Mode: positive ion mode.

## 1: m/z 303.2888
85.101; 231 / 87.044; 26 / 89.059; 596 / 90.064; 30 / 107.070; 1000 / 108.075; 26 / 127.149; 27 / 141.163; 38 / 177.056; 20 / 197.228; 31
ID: [M+H]+ of C18H38O3; a weak lead is 2-(2-tetradecoxyethoxy)ethanol, CCCCCCCCCCCCCCOCCOCCO or something close to it. tR 7.2 min.
Structure candidates for C18H38O3 [M+H]+, most likely first: 2-(2-tetradecoxyethoxy)ethanol, CCCCCCCCCCCCCCOCCOCCO: 0.52; not listed: 0.48
Assigned peaks: 85.101 C6H13+; 107.070 C4H11O3+

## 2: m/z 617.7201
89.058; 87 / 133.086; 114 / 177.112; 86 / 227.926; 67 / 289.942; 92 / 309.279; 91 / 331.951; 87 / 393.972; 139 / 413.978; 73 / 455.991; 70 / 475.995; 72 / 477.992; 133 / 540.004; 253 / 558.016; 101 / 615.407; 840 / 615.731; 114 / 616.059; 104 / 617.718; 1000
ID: Likely inorganic or metal-containing ion. tR 7.2 min.

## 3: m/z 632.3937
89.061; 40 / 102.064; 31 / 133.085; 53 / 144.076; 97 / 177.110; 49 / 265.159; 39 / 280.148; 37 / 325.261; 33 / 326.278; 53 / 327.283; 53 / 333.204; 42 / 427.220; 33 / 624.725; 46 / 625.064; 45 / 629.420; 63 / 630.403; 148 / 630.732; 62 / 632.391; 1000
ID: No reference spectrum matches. No formula scored well. Low-mass fragments fit 144.076 C5H10N3O2+. tR 7.2 min.

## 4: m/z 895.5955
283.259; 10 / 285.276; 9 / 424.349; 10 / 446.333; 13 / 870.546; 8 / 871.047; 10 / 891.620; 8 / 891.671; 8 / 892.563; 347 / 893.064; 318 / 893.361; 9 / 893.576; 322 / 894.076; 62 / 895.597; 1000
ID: Best ion formula, uncertain: C44H88NaO16+. Another ion of the same compound would help confirm this. tR 7.3 min.

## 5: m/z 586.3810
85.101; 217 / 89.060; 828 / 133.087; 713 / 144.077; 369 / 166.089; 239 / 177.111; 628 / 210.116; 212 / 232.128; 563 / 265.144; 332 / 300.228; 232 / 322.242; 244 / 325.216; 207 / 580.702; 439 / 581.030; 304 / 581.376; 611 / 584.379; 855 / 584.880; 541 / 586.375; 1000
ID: Best ion formula, uncertain: C27H56NO12+. The call may need more than this one scan. tR 7.3 min.

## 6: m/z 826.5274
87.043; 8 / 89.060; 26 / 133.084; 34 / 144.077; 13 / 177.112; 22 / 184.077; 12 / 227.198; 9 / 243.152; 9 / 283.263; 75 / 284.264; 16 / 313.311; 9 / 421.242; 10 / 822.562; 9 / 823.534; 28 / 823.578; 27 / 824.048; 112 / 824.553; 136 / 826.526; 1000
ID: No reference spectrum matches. No formula scored well. Low-mass fragments fit 89.060 C4H9O2+, 87.043 C4H7O2+. tR 7.3 min.

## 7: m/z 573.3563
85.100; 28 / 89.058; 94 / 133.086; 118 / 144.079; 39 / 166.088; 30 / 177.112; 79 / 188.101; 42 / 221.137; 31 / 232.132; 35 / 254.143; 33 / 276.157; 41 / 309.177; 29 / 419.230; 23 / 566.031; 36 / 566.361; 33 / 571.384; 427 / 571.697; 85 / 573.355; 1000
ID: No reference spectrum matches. No formula scored well. Low-mass fragments fit 133.086 C6H13O3+, 85.100 C6H13+. tR 7.3 min.

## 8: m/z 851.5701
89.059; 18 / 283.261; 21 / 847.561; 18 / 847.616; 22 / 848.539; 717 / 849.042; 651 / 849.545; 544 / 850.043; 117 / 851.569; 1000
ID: Best ion formula, uncertain: C42H84NaO15+. Another ion of the same compound would help confirm this. tR 7.3 min.

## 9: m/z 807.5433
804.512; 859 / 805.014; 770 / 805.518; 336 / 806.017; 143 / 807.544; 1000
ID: Best ion formula, uncertain: C40H80NaO14+. Another ion of the same compound would help confirm this. Some main peaks are unassigned, so the spectrum may be mixed. tR 7.3 min.

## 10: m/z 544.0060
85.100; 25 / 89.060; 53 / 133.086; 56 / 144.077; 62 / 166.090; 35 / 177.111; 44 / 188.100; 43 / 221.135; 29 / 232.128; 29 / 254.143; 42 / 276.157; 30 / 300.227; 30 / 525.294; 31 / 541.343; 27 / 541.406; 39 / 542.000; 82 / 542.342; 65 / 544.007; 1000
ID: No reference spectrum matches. No formula scored well. Low-mass fragments fit 89.060 C4H9O2+, 85.100 C6H13+. tR 7.3 min.

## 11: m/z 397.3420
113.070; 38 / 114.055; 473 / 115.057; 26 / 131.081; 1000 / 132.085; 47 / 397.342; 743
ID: Likely formula C23H44N2O3 ([M+H]+, ion C23H45N2O3+). tR 7.3 min.
Structure candidates for C23H44N2O3 [M+H]+, most likely first: CCCCCCCCCCCCCCCCCC(=O)NCCN1CCOC1=O (in silico): 0.16; not listed: 0.84
Assigned peaks: 114.055 C5H8NO2+; 131.081 C5H11N2O2+; 397.342 precursor

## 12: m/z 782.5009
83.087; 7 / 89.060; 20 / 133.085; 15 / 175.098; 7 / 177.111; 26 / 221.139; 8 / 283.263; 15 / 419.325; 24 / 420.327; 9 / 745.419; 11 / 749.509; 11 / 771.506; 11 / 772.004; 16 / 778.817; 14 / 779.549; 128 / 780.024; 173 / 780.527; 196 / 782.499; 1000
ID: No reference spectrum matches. No formula scored well. Low-mass fragments fit 133.085 C6H13O3+, 89.060 C4H9O2+. tR 7.3 min.

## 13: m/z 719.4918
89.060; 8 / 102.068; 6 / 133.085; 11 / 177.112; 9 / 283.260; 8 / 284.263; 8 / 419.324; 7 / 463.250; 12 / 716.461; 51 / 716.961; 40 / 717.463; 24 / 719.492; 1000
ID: Best ion formula, uncertain: C36H72NaO12+. tR 7.3 min.

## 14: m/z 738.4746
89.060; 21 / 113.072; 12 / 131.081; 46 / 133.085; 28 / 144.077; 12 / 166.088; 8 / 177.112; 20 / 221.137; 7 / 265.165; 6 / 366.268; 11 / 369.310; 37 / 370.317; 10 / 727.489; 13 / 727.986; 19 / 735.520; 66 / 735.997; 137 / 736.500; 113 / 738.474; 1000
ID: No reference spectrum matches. No formula scored well. Low-mass fragments fit 131.081 C5H11N2O2+, 89.060 C4H9O2+. tR 7.4 min.

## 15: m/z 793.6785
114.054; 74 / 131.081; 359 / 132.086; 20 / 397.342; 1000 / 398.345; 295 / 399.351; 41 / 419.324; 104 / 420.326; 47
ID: Best ion formula, uncertain: C46H89N4O6+. Another ion of the same compound would help confirm this. tR 7.4 min.
Assigned peaks: 114.054 C5H8NO2+; 131.081 C5H11N2O2+; 397.342 C23H45N2O3+; 419.324 C25H43N2O3+
